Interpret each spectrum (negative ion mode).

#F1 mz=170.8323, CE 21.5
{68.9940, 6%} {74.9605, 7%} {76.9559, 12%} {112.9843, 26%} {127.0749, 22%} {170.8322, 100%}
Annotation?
Reads as inorganic or metal-containing ion. The spectrum may be mixed. Eluted at 26.5 min.

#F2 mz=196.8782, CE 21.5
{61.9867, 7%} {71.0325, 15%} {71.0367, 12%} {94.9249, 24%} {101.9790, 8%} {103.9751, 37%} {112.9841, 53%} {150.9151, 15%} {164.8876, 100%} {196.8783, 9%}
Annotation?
Reads as inorganic or metal-containing ion. Eluted at 26.5 min.

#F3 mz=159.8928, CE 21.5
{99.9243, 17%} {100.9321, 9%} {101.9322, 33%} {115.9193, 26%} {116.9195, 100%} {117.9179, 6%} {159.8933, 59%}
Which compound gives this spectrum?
Reads as inorganic or metal-containing ion. The spectrum may be mixed. Eluted at 26.5 min.

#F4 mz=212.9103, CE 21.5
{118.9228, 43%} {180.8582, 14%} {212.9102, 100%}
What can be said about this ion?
Reads as inorganic or metal-containing ion. Eluted at 26.5 min.

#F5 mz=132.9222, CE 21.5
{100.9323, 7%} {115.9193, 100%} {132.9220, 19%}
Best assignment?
Reads as inorganic or metal-containing ion. A better scan would help confirm this. Eluted at 26.5 min.

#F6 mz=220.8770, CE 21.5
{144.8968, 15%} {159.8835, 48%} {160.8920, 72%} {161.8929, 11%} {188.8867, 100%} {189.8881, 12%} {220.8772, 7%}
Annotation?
Reads as inorganic or metal-containing ion. Eluted at 26.5 min.

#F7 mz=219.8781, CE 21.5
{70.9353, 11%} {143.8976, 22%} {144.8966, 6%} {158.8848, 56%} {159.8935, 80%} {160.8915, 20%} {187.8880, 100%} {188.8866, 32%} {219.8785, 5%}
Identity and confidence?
Reads as inorganic or metal-containing ion. Eluted at 26.5 min.

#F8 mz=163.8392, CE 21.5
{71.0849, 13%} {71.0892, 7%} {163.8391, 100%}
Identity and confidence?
Reads as inorganic or metal-containing ion. A better scan would help confirm this. Eluted at 26.5 min.

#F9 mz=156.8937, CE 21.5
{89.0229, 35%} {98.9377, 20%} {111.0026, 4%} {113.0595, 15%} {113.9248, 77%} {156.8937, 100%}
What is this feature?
Reads as inorganic or metal-containing ion. The spectrum may be mixed. Eluted at 26.5 min.

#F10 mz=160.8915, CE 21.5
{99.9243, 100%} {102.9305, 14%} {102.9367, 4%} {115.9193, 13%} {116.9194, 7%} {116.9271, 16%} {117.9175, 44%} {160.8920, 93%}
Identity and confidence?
Reads as inorganic or metal-containing ion. The spectrum may be mixed. Eluted at 26.5 min.

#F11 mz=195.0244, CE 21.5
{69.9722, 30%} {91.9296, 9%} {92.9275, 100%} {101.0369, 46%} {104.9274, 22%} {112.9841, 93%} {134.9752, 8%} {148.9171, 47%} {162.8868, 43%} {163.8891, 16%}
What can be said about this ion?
Reads as inorganic or metal-containing ion. The spectrum may be mixed. Eluted at 26.5 min.

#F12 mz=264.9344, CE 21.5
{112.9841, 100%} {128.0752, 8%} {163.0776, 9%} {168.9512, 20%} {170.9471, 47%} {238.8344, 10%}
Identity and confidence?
Reads as inorganic or metal-containing ion. Eluted at 26.5 min.

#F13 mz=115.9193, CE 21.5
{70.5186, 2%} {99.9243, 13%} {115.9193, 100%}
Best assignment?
Reads as inorganic or metal-containing ion. A better scan would help confirm this. Eluted at 26.5 min.

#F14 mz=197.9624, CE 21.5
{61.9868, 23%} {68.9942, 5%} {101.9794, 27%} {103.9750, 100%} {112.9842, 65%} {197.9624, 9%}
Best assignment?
Reads as inorganic or metal-containing ion. Eluted at 26.5 min.

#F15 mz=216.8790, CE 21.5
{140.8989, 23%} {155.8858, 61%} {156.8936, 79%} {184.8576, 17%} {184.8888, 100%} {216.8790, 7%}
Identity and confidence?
Reads as inorganic or metal-containing ion. Eluted at 26.5 min.

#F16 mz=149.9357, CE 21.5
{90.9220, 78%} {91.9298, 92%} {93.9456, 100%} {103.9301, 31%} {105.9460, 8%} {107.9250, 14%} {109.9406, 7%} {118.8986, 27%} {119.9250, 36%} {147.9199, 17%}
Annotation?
Reads as inorganic or metal-containing ion. Eluted at 26.5 min.

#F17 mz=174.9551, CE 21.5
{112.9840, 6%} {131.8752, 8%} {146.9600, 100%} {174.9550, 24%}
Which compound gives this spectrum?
Reads as inorganic or metal-containing ion. A better scan would help confirm this. Eluted at 26.5 min.

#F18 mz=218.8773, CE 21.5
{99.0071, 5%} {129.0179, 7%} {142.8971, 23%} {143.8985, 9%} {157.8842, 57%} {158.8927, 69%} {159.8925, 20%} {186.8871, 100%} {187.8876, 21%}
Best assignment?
Reads as inorganic or metal-containing ion. Eluted at 26.5 min.

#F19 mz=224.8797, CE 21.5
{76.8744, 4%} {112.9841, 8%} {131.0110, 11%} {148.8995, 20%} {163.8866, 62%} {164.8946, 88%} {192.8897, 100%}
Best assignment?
Reads as inorganic or metal-containing ion. Eluted at 26.5 min.

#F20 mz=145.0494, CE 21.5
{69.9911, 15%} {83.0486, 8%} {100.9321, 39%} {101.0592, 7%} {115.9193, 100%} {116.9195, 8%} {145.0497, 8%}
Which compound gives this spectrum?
Reads as inorganic or metal-containing ion. The spectrum may be mixed. Eluted at 26.5 min.

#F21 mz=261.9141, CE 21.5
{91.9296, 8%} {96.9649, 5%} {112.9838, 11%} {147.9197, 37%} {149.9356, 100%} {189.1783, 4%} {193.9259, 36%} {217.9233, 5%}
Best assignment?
Reads as inorganic or metal-containing ion. Eluted at 26.5 min.

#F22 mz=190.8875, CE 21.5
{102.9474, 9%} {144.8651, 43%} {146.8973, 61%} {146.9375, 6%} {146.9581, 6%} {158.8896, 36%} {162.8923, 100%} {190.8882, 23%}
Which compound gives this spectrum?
Reads as inorganic or metal-containing ion. The spectrum may be mixed. Eluted at 26.5 min.

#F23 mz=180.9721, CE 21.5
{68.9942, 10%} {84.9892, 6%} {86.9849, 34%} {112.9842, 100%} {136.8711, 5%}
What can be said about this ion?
Reads as inorganic or metal-containing ion. Eluted at 26.5 min.

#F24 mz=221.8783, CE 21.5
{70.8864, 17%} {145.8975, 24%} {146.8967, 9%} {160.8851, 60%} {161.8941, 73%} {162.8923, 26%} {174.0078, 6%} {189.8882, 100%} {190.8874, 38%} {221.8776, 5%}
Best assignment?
Reads as inorganic or metal-containing ion. Eluted at 26.5 min.

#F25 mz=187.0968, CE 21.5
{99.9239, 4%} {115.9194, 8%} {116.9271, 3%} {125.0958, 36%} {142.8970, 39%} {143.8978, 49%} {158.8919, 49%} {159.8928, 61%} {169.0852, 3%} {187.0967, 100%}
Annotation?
Reads as inorganic or metal-containing ion. A better scan would help confirm this. Eluted at 26.5 min.

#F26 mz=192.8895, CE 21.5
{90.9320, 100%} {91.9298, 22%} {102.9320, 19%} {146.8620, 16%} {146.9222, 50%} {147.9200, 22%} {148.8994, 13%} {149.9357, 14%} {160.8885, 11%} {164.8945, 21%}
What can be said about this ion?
Reads as inorganic or metal-containing ion. The spectrum may be mixed. Eluted at 26.5 min.

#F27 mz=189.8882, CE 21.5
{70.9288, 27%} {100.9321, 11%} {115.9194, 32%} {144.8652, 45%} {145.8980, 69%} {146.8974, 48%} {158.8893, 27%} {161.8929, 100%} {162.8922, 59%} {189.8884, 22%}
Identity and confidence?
Reads as inorganic or metal-containing ion. Eluted at 26.6 min.

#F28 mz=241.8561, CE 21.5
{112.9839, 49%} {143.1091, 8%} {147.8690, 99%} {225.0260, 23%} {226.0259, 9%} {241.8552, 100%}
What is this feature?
Reads as inorganic or metal-containing ion. A better scan would help confirm this. Eluted at 26.6 min.

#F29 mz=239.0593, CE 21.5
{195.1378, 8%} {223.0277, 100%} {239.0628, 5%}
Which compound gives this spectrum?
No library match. Candidate ion formulas, none certain: C8H15O6S-, score 0.51; C11H12ClN2O2-, score 0.11. Top candidate: [M-H]- of C8H16O6S. Eluted at 26.6 min.

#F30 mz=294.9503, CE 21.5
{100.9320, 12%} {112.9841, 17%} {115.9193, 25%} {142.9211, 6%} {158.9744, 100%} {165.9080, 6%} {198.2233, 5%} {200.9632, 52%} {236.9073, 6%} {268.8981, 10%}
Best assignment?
Reads as inorganic or metal-containing ion. Eluted at 26.6 min.

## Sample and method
Organism or sample type: Solanum lycopersicum
MS platform: Thermo Q Exactive Plus Orbitrap
Study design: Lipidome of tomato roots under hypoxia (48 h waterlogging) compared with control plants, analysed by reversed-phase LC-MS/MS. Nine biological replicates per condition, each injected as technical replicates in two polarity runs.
Strain: Moneymaker
Method: C30 reversed phase, negative mode
Material: roots
Treatment: hypoxia (48 h waterlogging)
Extract: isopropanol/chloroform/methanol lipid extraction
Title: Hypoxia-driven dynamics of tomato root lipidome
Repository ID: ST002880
